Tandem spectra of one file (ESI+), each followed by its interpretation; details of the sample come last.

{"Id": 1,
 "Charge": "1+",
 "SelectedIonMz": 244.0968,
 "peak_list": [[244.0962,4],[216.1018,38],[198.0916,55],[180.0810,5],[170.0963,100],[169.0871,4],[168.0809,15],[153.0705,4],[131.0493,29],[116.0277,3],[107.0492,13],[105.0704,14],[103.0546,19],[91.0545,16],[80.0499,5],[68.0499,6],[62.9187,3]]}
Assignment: Likely 2-(2-formylpyrrol-1-yl)-3-phenylpropanoic acid, O=Cc1cccn1C(Cc1ccccc1)C(=O)O (C14H13NO3, [M+H]+). RT = 234 s.
Chance of each structure for C14H13NO3 [M+H]+: 2-(2-formylpyrrol-1-yl)-3-phenylpropanoic acid, O=Cc1cccn1C(Cc1ccccc1)C(=O)O (0.71); O=C(O)C1=CCC2C(Cc3ccccc3)C(=O)N12 (0.04); none of these (0.25)
Fragment ions: m/z 68.0499 C4H6N+; m/z 80.0499 C5H6N+; m/z 91.0545 C7H7+ benzyl/tropylium; m/z 103.0546 C8H7+; m/z 105.0704 C8H9+; m/z 107.0492 C7H7O+; m/z 131.0493 C9H7O+; m/z 153.0705 C12H9+; m/z 168.0809 C12H10N+; m/z 170.0963 C12H12N+; m/z 180.0810 C13H10N+; m/z 198.0916 C13H12NO+; m/z 216.1018 C13H14NO2+; m/z 244.0962 precursor

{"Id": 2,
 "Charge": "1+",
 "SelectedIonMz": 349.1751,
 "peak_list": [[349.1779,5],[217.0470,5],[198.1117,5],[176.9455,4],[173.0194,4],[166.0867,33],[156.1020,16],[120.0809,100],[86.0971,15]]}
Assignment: Ion C18H25N2O5+, likely [M+H]+ of C18H24N2O5; structure open. RT = 235 s.
Fragment ions: m/z 86.0971 C5H12N+; m/z 120.0809 C8H10N+; m/z 156.1020 C8H14NO2+; m/z 166.0867 C9H12NO2+; m/z 349.1779 precursor

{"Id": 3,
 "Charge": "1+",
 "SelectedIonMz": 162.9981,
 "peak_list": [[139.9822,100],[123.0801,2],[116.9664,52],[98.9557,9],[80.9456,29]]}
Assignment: Likely inorganic or metal-containing ion. RT = 241 s

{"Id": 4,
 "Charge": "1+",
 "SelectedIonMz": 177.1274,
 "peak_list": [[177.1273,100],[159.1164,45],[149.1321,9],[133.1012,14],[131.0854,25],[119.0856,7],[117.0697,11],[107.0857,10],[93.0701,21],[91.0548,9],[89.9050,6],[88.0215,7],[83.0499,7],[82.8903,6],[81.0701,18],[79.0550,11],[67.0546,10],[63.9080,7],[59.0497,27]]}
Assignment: Ion C12H17O+, likely [M+H]+ of C12H16O; structure open. RT = 244 s.
Fragment ions: m/z 59.0497 C3H7O+; m/z 67.0546 C5H7+; m/z 79.0550 C6H7+; m/z 81.0701 C6H9+; m/z 83.0499 C5H7O+; m/z 91.0548 C7H7+; m/z 93.0701 C7H9+; m/z 107.0857 C8H11+; m/z 117.0697 C9H9+; m/z 119.0856 C9H11+; m/z 131.0854 C10H11+; m/z 133.1012 C10H13+; m/z 149.1321 C11H17+; m/z 159.1164 C12H15+; m/z 177.1273 precursor

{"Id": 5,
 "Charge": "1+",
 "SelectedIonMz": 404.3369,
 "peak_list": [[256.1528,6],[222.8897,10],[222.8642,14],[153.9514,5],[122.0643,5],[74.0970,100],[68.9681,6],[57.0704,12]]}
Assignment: Tentative composition C22H46NO5+. A better scan would help confirm this. RT = 244 s.
Fragment ions: m/z 57.0704 C4H9+; m/z 74.0970 C4H12N+

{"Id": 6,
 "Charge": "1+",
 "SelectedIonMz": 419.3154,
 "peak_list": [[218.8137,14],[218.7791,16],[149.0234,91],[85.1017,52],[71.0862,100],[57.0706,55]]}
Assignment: Ion C26H43O4+, likely [M+H]+ of C26H42O4; structure open. RT = 245 s.
Chance of each structure for C26H42O4 [M+H]+: Diisononyl phthalate, CC(C)CCCCCCOC(=O)c1ccccc1C(=O)OCCCCCCC(C)C (0.30); Bis(3,5,5-trimethylhexyl) phthalate, CC(CCOC(=O)c1ccccc1C(=O)OCCC(C)CC(C)(C)C)CC(C)(C)C (0.05); bis(2,4-dimethylheptyl) benzene-1,2-dicarboxylate, CCCC(C)CC(C)COC(=O)c1ccccc1C(=O)OCC(C)CC(C)CCC (0.03); none of these (0.62)
Fragment ions: m/z 57.0706 C4H9+; m/z 71.0862 C5H11+; m/z 85.1017 C6H13+; m/z 149.0234 C8H5O3+

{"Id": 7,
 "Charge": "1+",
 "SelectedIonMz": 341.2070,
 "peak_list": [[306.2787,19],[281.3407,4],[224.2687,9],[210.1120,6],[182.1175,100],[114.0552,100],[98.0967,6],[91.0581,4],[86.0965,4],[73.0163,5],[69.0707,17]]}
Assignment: Ion C17H29N2O5+, likely [M+H]+ of C17H28N2O5; structure open. RT = 249 s.
Fragment ions: m/z 69.0707 C5H9+; m/z 86.0965 C5H12N+; m/z 98.0967 C6H12N+; m/z 114.0552 C5H8NO2+; m/z 182.1175 C10H16NO2+; m/z 210.1120 C11H16NO3+

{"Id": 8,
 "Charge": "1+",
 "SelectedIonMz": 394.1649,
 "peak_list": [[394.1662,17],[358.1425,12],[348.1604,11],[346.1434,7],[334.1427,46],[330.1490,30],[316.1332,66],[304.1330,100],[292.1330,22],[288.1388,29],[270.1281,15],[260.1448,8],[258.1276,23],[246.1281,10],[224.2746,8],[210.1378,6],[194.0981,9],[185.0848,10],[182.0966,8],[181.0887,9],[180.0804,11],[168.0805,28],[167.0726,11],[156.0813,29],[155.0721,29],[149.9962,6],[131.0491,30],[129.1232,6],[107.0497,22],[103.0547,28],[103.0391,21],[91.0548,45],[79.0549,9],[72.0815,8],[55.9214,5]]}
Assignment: Ion C23H24NO5+, likely [M+H]+ of C23H23NO5; structure open. RT = 252 s.
Fragment ions: m/z 72.0815 C4H10N+; m/z 79.0549 C6H7+; m/z 91.0548 C7H7+; m/z 103.0391 C4H7O3+; m/z 103.0547 C8H7+; m/z 107.0497 C7H7O+; m/z 131.0491 C9H7O+; m/z 156.0813 C11H10N+; m/z 167.0726 C12H9N+•; m/z 168.0805 C12H10N+; m/z 180.0804 C13H10N+; m/z 182.0966 C13H12N+; m/z 185.0848 C12H11NO+•; m/z 246.1281 C18H16N+; m/z 258.1276 C19H16N+; m/z 260.1448 C19H18N+; m/z 270.1281 C20H16N+; m/z 288.1388 C20H18NO+; m/z 292.1330 C19H18NO2+; m/z 304.1330 C20H18NO2+; m/z 316.1332 C21H18NO2+; m/z 330.1490 C22H20NO2+; m/z 346.1434 C22H20NO3+; m/z 348.1604 C22H22NO3+; m/z 394.1662 precursor

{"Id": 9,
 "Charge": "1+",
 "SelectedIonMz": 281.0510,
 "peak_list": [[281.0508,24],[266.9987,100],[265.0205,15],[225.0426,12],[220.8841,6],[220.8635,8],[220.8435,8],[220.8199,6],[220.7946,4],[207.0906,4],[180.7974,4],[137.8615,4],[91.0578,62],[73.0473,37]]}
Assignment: Likely siloxane background ion. RT = 252 s

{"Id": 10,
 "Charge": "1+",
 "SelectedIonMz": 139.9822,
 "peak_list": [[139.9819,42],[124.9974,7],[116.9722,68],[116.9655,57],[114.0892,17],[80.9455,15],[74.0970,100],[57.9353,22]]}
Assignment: Likely inorganic or metal-containing ion. RT = 254 s

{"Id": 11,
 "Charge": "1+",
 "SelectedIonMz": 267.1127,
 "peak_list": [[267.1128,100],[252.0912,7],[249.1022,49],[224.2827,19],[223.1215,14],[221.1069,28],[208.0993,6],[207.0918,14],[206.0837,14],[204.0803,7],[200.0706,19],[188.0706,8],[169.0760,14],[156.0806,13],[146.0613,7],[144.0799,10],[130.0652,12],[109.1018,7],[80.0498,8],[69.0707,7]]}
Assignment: Ion C16H15N2O2+, likely [M+H]+ of C16H14N2O2; structure open. RT = 255 s.
Chance of each structure for C16H14N2O2 [M+H]+: O=C(O)C1=CN2C(=CC1)c1ccccc1C1CC=CN12 (0.14); CC(=CC1C2Nc3cccc4cccc(c34)N12)C(=O)O (0.04); none of these (0.82)
Fragment ions: m/z 69.0707 C5H9+; m/z 80.0498 C5H6N+; m/z 130.0652 C9H8N+; m/z 146.0613 C9H8NO+; m/z 156.0806 C11H10N+; m/z 169.0760 C11H9N2+; m/z 188.0706 C11H10NO2+; m/z 200.0706 C12H10NO2+; m/z 204.0803 C15H10N+; m/z 206.0837 C14H10N2+•; m/z 207.0918 C14H11N2+; m/z 208.0993 C14H12N2+•; m/z 221.1069 C15H13N2+; m/z 249.1022 C16H13N2O+; m/z 267.1128 precursor

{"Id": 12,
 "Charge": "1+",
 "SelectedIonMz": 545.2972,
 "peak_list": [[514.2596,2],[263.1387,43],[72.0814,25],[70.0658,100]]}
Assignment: Tentative composition C28H41N4O7+. RT = 256 s.
Fragment ions: m/z 70.0658 C4H8N+; m/z 72.0814 C4H10N+; m/z 263.1387 C14H19N2O3+

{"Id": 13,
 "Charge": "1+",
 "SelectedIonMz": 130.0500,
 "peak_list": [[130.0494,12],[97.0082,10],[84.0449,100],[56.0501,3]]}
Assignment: Ion C5H8NO3+, likely [M+H]+ of C5H7NO3; structure open. RT = 258 s.
Chance of each structure for C5H7NO3 [M+H]+: Pyroglutamic acid, O=C1CCC(C(=O)O)N1 (0.27); 2-methylidene-1,3-oxazolidine-4-carboxylic acid, C=C1NC(C(=O)O)CO1 (0.06); none of these (0.67)
Fragment ions: m/z 84.0449 C4H6NO+; m/z 130.0494 precursor

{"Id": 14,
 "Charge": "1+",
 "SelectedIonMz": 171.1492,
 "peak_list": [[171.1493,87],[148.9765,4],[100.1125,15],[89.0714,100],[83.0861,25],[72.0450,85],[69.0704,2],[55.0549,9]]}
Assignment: Ion C9H19N2O+, likely [M+H]+ of C9H18N2O; structure open. RT = 258 s.
Chance of each structure for C9H18N2O [M+H]+: 3-Cyclohexyl-1,1-dimethylurea, CN(C)C(=O)NC1CCCCC1 (0.28); none of these (0.72)
Fragment ions: m/z 55.0549 C4H7+; m/z 72.0450 C3H6NO+; m/z 83.0861 C6H11+; m/z 89.0714 C3H9N2O+; m/z 100.1125 C6H14N+; m/z 171.1493 precursor

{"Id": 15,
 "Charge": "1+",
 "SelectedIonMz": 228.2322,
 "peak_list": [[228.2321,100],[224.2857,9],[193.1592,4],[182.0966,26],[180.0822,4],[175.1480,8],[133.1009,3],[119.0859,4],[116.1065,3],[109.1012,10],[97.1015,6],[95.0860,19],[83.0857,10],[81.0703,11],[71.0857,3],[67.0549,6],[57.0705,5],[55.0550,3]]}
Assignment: Ion C14H30NO+, likely [M+H]+ of C14H29NO; structure open. RT = 259 s.
Fragment ions: m/z 55.0550 C4H7+; m/z 57.0705 C4H9+; m/z 67.0549 C5H7+; m/z 71.0857 C5H11+; m/z 81.0703 C6H9+; m/z 83.0857 C6H11+; m/z 95.0860 C7H11+; m/z 97.1015 C7H13+; m/z 109.1012 C8H13+; m/z 116.1065 C6H14NO+; m/z 228.2321 precursor

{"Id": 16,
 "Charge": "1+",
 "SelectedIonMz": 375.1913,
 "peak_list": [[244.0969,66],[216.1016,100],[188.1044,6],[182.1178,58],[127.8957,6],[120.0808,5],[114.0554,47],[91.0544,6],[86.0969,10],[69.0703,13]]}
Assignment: Ion C20H27N2O5+, likely [M+H]+ of C20H26N2O5; structure open. RT = 261 s.
Fragment ions: m/z 69.0703 C5H9+; m/z 86.0969 C5H12N+; m/z 91.0544 C7H7+; m/z 114.0554 C5H8NO2+; m/z 120.0808 C8H10N+; m/z 182.1178 C10H16NO2+; m/z 216.1016 C13H14NO2+; m/z 244.0969 C14H14NO3+

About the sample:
Listed for the study as a whole: Botrytis cinerea, Bacillus subtilis
MS platform: Q Exactive HF
Study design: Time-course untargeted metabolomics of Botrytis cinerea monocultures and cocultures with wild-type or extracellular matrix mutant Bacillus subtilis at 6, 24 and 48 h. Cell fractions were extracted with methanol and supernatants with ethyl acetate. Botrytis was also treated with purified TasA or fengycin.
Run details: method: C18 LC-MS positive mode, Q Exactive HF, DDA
Title: Botrytis-Bacillus - Interaction
